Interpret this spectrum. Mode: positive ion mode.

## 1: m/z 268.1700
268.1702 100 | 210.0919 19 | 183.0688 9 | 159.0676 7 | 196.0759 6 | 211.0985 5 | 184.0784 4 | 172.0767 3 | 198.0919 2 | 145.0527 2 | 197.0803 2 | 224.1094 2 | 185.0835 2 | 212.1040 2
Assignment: C18H22NO+; most likely C18H21NO as [M+H]+. No structure assigned. A better scan would help confirm this. (p = 0.76). Elutes at 308 s.
Ranked candidates for C18H21NO [M+H]+: CCCC(C)=C1CC1c1[nH]c2ccccc2c(=O)c1C (11%); CCCCC=C1CC1c1[nH]c2ccccc2c(=O)c1C (4%); 4-but-3-enyl-3-[(Z)-pent-3-en-2-yl]-2H-isoquinolin-1-one, C=CCCc1c(C(C)C=CC)[nH]c(=O)c2ccccc12 (3%); not listed (82%)
Peak formulas, by exact mass: 145.0527 C9H7NO+•; 159.0676 C10H9NO+•; 196.0759 C13H10NO+ loss of C5H12; 198.0919 C13H12NO+ loss of C5H10; 210.0919 C14H12NO+ loss of C4H10; 211.0985 C14H13NO+•; 268.1702 C18H22NO+ (precursor)

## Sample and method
Organism or sample type: Homo sapiens
Acquired on: maXis
Study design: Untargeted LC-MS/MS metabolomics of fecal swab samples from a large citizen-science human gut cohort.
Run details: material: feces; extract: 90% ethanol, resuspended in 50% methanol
Title: AmericanGut3K dataset
Keywords: Fecal
